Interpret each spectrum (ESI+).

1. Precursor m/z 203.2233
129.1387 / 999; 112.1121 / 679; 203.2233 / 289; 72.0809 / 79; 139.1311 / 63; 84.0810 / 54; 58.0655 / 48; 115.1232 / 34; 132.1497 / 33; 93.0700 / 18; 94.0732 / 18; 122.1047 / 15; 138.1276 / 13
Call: C10H27N4+; most likely C10H26N4 as [M+H]+. No structure assigned. Class: Organonitrogen compounds. It comes off at 419 s. CE 30.
Assigned peaks: m/z 58.0655 C3H8N+ loss of C7H19N3; m/z 72.0809 C4H10N+ loss of C6H17N3; m/z 84.0810 C5H10N+ loss of C5H17N3; m/z 129.1387 C7H17N2+ loss of C3H10N2; m/z 203.2233 C10H27N4+ (precursor)
Possible structures for C10H26N4 [M+H]+ (probability): Spermine, NCCCNCCCCNCCCN 0.30; not listed 0.70

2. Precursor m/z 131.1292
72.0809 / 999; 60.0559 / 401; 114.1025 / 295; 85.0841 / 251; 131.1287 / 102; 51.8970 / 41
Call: Likely Agmatine, N=C(N)NCCCCN or a close isomer (C5H14N4, [M+H]+). Class: Organonitrogen compounds. It comes off at 421 s. CE 30.
Assigned peaks: m/z 72.0809 C4H10N+ loss of CH5N3; m/z 114.1025 C5H12N3+ loss of NH3; m/z 131.1287 C5H15N4+ (precursor)
Possible structures for C5H14N4 [M+H]+ (probability): Agmatine, N=C(N)NCCCCN 0.47; not listed 0.53

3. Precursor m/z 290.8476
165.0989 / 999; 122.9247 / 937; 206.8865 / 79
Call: Likely inorganic or metal-containing ion. This scan alone may not settle the call. The spectrum may be mixed. It comes off at 422 s. CE 30.

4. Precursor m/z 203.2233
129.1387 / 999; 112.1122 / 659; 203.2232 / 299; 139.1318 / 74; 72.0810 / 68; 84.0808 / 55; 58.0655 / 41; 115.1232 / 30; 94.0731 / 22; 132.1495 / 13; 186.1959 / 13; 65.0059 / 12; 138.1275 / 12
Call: C10H27N4+; most likely C10H26N4 as [M+H]+. No structure assigned. Class: Organonitrogen compounds. It comes off at 422 s. CE 30.
Assigned peaks: m/z 58.0655 C3H8N+ loss of C7H19N3; m/z 72.0810 C4H10N+ loss of C6H17N3; m/z 84.0808 C5H10N+ loss of C5H17N3; m/z 129.1387 C7H17N2+ loss of C3H10N2; m/z 203.2232 C10H27N4+ (precursor)
Possible structures for C10H26N4 [M+H]+ (probability): Spermine, NCCCNCCCCNCCCN 0.30; not listed 0.70

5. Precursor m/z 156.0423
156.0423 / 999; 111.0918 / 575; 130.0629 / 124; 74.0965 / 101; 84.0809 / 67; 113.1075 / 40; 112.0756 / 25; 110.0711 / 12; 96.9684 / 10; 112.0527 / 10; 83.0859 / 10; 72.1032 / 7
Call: Formula: undetermined. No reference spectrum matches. It comes off at 424 s. CE 30.

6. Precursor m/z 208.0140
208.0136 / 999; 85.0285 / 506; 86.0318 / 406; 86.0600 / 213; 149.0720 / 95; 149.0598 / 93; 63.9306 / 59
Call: Formula: undetermined. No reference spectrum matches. It comes off at 424 s. CE 30.

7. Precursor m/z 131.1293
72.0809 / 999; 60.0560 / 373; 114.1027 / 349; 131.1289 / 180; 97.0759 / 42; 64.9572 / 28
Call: Likely Agmatine, N=C(N)NCCCCN or a close isomer (C5H14N4, [M+H]+). Class: Organonitrogen compounds. It comes off at 424 s. CE 30.
Assigned peaks: m/z 72.0809 C4H10N+ loss of CH5N3; m/z 114.1027 C5H12N3+ loss of NH3; m/z 131.1289 C5H15N4+ (precursor)
Possible structures for C5H14N4 [M+H]+ (probability): Agmatine, N=C(N)NCCCCN 0.47; not listed 0.53

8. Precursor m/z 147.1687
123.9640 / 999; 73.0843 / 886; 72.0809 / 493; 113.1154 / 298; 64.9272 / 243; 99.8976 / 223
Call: Composition C7H20N3+; not identified further. What was isolated is the M+1 isotope of that ion. The spectrum may be mixed. It comes off at 424 s. CE 30.

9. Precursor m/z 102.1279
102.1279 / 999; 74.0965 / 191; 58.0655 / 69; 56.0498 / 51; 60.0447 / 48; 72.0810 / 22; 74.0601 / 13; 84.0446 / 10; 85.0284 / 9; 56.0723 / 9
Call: C6H16N+; most likely C6H15N as [M+H]+. No structure assigned. Class: Organonitrogen compounds. It comes off at 425 s. CE 30.
Assigned peaks: m/z 58.0655 C3H8N+ loss of C3H8; m/z 72.0810 C4H10N+ loss of C2H6; m/z 74.0965 C4H12N+ loss of C2H4; m/z 102.1279 C6H16N+ (precursor)
Possible structures for C6H15N [M+H]+ (probability): Triethylamine, CCN(CC)CC 0.42; not listed 0.58

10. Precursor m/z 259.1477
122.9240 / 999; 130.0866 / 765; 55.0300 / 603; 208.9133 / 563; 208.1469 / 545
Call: Composition C12H23N2O2S+; not identified further. This ion alone may not settle the call. Some main peaks are unassigned, so the spectrum may be mixed. It comes off at 425 s. CE 30.

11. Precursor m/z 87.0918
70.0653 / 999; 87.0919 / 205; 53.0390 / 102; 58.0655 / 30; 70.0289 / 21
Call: C4H11N2+; most likely C4H10N2 as [M+H]+. No structure assigned. This scan alone may not settle the call. It comes off at 425 s. CE 30.
Assigned peaks: m/z 70.0653 C4H8N+ loss of NH3; m/z 87.0919 C4H11N2+ (precursor)
Possible structures for C4H10N2 [M+H]+ (probability): 2-methylcyclopropane-1,1-diamine, CC1CC1(N)N 0.12; 3-iminobutan-2-amine, CC(=N)C(C)N 0.06; 1-imino-2-methylpropan-2-amine, CC(C)(N)C=N 0.05; not listed 0.77

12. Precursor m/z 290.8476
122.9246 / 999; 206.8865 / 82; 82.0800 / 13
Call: Likely inorganic or metal-containing ion. This scan alone may not settle the call. It comes off at 426 s. CE 30.

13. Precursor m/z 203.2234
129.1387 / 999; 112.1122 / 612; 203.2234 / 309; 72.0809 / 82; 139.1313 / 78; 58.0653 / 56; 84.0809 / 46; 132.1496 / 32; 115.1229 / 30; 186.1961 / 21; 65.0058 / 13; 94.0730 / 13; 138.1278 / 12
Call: C10H27N4+; most likely C10H26N4 as [M+H]+. No structure assigned. Class: Organonitrogen compounds. It comes off at 426 s. CE 30.
Assigned peaks: m/z 58.0653 C3H8N+ loss of C7H19N3; m/z 72.0809 C4H10N+ loss of C6H17N3; m/z 84.0809 C5H10N+ loss of C5H17N3; m/z 129.1387 C7H17N2+ loss of C3H10N2; m/z 203.2234 C10H27N4+ (precursor)
Possible structures for C10H26N4 [M+H]+ (probability): Spermine, NCCCNCCCCNCCCN 0.30; not listed 0.70

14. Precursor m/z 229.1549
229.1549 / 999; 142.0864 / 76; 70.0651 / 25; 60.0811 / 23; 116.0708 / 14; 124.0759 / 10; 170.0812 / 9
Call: [M]+ of C11H21N2O3; best candidate, uncertain: Tmap, CC(C(=O)N1CCCC1C(=O)[O-])[N+](C)(C)C. Class: Carboxylic acids and derivatives. It comes off at 426 s. CE 30.
Assigned peaks: m/z 60.0811 C3H10N+ loss of C8H11NO3; m/z 70.0651 C4H8N+ loss of C7H13NO3; m/z 116.0708 C5H10NO2+ loss of C6H11NO; m/z 124.0759 C7H10NO+ loss of C4H11NO2; m/z 142.0864 C7H12NO2+ loss of C4H9NO; m/z 170.0812 C8H12NO3+ loss of C3H9N; m/z 229.1549 C11H21N2O3+ (precursor)
Possible structures for C11H20N2O3 [M]+ (probability): Tmap, CC(C(=O)N1CCCC1C(=O)[O-])[N+](C)(C)C 0.70; not listed 0.30

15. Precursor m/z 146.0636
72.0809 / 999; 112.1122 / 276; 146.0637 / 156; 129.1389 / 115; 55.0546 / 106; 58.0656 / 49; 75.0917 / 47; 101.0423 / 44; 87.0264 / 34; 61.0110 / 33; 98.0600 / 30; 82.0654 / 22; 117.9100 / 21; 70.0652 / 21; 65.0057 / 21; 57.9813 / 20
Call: C6H12NOS+; most likely C6H11NOS as [M+H]+. No structure assigned. The spectrum may be mixed. It comes off at 427 s. CE 30.
Assigned peaks: m/z 55.0546 C4H7+ loss of C2H5NOS; m/z 58.0656 C3H8N+ loss of C3H4OS; m/z 72.0809 C4H10N+ loss of C2H2OS; m/z 101.0423 C5H9S+ loss of CH3NO; m/z 146.0637 C6H12NOS+ (precursor)
Possible structures for C6H11NOS [M+H]+ (probability): 2-propan-2-yl-1,3-thiazolidin-4-one, CC(C)C1NC(=O)CS1 0.07; 6,6-dimethylthiomorpholin-3-one, CC1(C)CNC(=O)CS1 0.05; 2-propyl-1,3-thiazolidin-4-one, CCCC1NC(=O)CS1 0.04; not listed 0.84

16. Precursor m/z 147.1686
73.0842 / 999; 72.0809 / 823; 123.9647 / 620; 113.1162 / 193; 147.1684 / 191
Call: Composition C7H20N3+; not identified further. What was isolated is the M+1 isotope of that ion. The spectrum may be mixed. It comes off at 428 s. CE 30.

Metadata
Organism or sample type: Arabidopsis thaliana
Acquired on: Thermo Q Exactive HF hybrid Orbitrap
Material: plant tissue
Method: HILIC amide, positive mode
Title: Arabidopsis Nit1 knockout metabolomics
